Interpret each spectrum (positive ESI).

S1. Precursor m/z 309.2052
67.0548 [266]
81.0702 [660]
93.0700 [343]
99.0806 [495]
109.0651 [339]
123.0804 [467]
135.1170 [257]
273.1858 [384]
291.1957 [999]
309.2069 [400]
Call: Neutral losses: H2O to 291.1957. By mass alone: 135.1170 C10H15+, 123.0804 C8H11O+, 109.0651 C7H9O+, 99.0806 C6H11O+, 93.0700 C7H9+, 81.0702 C6H9+, 67.0548 C5H7+. Eluted at 381 s.

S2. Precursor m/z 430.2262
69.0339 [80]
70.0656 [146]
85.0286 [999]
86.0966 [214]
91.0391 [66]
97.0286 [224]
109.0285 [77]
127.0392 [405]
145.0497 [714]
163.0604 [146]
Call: Ranked ion formulas (unconfirmed): C21H36NO6S+ (91% of fragment height). Under C21H36NO6S+: peaks explained: 163.0604 C6H11O5+, 145.0497 C6H9O4+, 127.0392 C6H7O3+, 109.0285 C6H5O2+, 97.0286 C5H5O2+, 91.0391 C3H7O3+, 86.0966 C5H12N+, 85.0286 C4H5O2+, 70.0656 C4H8N+, 69.0339 C4H5O+. Eluted at 253 s.

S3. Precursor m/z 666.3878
70.0655 [356] C4H8N+
85.0287 [192] C4H5O2+
100.0394 [533] C4H6NO2+
114.0550 [249] C5H8NO2+
161.1328 [383] C12H17+
179.0704 [231] C10H11O3+
192.1019 [194] C11H14NO2+
245.1136 [197]
255.2110 [999] C19H27+
273.2218 [327] C19H29O+
Call: Tentative composition C35H56NO11+. Eluted at 405 s.

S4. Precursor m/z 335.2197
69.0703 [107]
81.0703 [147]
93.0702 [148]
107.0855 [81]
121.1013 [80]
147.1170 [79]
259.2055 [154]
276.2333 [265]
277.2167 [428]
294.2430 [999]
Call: Tentative composition C18H32NaO4+. Much of the strong signal is not assigned to this ion. Eluted at 685 s.

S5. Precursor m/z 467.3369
67.0547 [186] C5H7+
81.0701 [156] C6H9+
93.0701 [169] C7H9+
97.1012 [210] C7H13+
109.1014 [225] C8H13+
125.0963 [166] C8H13O+
137.0461 [450]
139.1119 [341] C9H15O+
277.2168 [999] C18H29O2+
295.2276 [275] C18H31O3+
Call: Tentative composition C27H47O6+. Eluted at 586 s.

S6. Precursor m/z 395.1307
67.0547 [232] C5H7+
70.0656 [335] C4H8N+
109.1014 [373] C8H13+
122.0272 [318] C3H8NO2S+
137.0962 [605] C9H13O+
224.1285 [330] C12H18NO3+
256.1006 [999] C12H18NO3S+
258.1161 [229] C12H20NO3S+
274.1117 [229] C12H20NO4S+
377.1212 [258] C15H25N2O5S2+
Call: Tentative composition C15H27N2O6S2+. Eluted at 421 s.

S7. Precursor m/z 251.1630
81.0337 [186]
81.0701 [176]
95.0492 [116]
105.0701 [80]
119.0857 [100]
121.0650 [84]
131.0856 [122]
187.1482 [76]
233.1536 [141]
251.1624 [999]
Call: Neutral losses: H2O to 233.1536. By mass alone: 131.0856 C10H11+, 121.0650 C8H9O+, 119.0857 C9H11+, 105.0701 C8H9+, 95.0492 C6H7O+, 81.0701 C6H9+, 81.0337 C5H5O+. Eluted at 437 s.

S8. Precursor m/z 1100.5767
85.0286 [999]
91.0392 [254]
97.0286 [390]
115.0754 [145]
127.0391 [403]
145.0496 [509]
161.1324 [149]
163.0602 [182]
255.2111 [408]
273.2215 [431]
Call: By mass alone: 163.0602 C6H11O5+, 161.1324 C12H17+, 145.0496 C6H9O4+, 127.0391 C6H7O3+, 115.0754 C6H11O2+, 97.0286 C5H5O2+, 91.0392 C3H7O3+, 85.0286 C4H5O2+. Often a marker: 163.0602 (hexose oxonium); isomers are possible. Eluted at 457 s.

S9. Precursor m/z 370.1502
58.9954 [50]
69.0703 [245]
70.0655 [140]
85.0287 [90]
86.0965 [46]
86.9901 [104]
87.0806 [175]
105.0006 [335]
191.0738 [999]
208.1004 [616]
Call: By mass alone: 87.0806 C5H11O+, 85.0287 C4H5O2+, 70.0655 C4H8N+, 69.0703 C5H9+. Eluted at 96 s.

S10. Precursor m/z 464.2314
70.0655 [427] C4H8N+
86.0965 [358] C5H12N+
115.0756 [402] C6H11O2+
122.0275 [293] C3H8NO2S+
146.0276 [385] C5H8NO2S+
153.0916 [242] C9H13O2+
171.1019 [372] C9H15O3+
289.1803 [592] C18H25O3+
307.1906 [819] C18H27O4+
325.2014 [999] C18H29O5+
Call: Ion C21H38NO8S+, likely [M+H]+ of C21H37NO8S; structure open. Eluted at 409 s.

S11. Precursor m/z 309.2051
81.0701 [428] C6H9+
95.0856 [430] C7H11+
99.0806 [440] C6H11O+
107.0858 [450] C8H11+
109.0650 [353] C7H9O+
119.0861 [368] C9H11+
125.0964 [356] C8H13O+
147.0443 [943] C9H7O2+
273.1856 [682] C18H25O2+
291.1938 [999]
Call: Ion formula C18H29O4+; adduct and structure open. Eluted at 433 s.

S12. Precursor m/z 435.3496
67.0547 [759] C5H7+
69.0703 [969] C5H9+
71.0859 [917] C5H11+
81.0701 [999] C6H9+
93.0700 [707] C7H9+
95.0856 [907] C7H11+
97.1013 [538] C7H13+
119.0858 [514] C9H11+
121.1013 [570] C9H13+
277.2167 [582] C18H29O2+
Call: Tentative composition C27H47O4+. Eluted at 553 s.

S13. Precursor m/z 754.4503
70.0656 [999] C4H8N+
72.0813 [116] C4H10N+
86.0968 [117] C5H12N+
126.0555 [95] C6H8NO2+
169.1339 [514] C9H17N2O+
197.1290 [697] C10H17N2O2+
263.1396 [542] C14H19N2O3+
296.1978 [465] C15H26N3O3+
360.1927 [756]
395.2680 [73]
Call: Ion formula C39H60N7O8+; adduct and structure open. This scan alone may not settle the call. Eluted at 397 s.

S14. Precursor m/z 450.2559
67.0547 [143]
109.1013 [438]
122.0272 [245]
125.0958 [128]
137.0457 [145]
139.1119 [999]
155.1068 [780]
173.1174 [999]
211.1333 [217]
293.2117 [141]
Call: By mass alone: 173.1174 C9H17O3+, 155.1068 C9H15O2+, 139.1119 C9H15O+, 137.0457 C5H5N4O+, 125.0958 C8H13O+, 109.1013 C8H13+, 67.0547 C5H7+. Eluted at 541 s.

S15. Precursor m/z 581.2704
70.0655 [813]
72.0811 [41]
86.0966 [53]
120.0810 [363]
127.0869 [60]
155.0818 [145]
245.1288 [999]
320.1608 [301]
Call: By mass alone: 155.0818 C7H11N2O2+, 127.0869 C6H11N2O+, 120.0810 C8H10N+, 86.0966 C5H12N+, 70.0655 C4H8N+. Often a marker: 120.0810 (phenylalanine immonium), 70.0655 (proline immonium); isomers are possible. Eluted at 375 s.

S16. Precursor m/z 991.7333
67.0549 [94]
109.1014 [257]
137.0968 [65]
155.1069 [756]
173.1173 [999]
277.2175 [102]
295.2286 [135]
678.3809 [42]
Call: By mass alone: 173.1173 C9H17O3+, 155.1069 C9H15O2+, 137.0968 C9H13O+, 109.1014 C8H13+. Eluted at 587 s.

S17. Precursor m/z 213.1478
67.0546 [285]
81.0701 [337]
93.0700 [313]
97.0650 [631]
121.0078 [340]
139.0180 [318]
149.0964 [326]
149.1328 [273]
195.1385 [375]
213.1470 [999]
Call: Neutral losses: CH2O2 + H2O to 149.1328. By mass alone: 149.1328 C11H17+, 97.0650 C6H9O+, 93.0700 C7H9+, 81.0701 C6H9+, 67.0546 C5H7+. Eluted at 440 s.

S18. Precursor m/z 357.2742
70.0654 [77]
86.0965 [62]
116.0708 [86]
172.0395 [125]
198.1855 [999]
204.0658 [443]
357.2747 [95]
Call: By mass alone: 116.0708 C5H10NO2+, 86.0965 C5H12N+, 70.0654 C4H8N+. Eluted at 453 s.

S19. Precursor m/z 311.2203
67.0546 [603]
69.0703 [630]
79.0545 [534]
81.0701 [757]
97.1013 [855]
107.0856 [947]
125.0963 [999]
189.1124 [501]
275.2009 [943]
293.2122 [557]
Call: By mass alone: 125.0963 C8H13O+, 107.0856 C8H11+, 97.1013 C7H13+, 81.0701 C6H9+, 79.0545 C6H7+, 69.0703 C5H9+, 67.0546 C5H7+. Eluted at 412 s.

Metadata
Source given for the study: 818|Bacteroides thetaiotaomicron
Mass spectrometer: Q Exactive
This injection: medium: PSB; extract: C18 SPE, methanol-water (1:1); treatment: Tomato extract; method: C18 reverse phase, positive mode, Q Exactive; time: 72 h
Project: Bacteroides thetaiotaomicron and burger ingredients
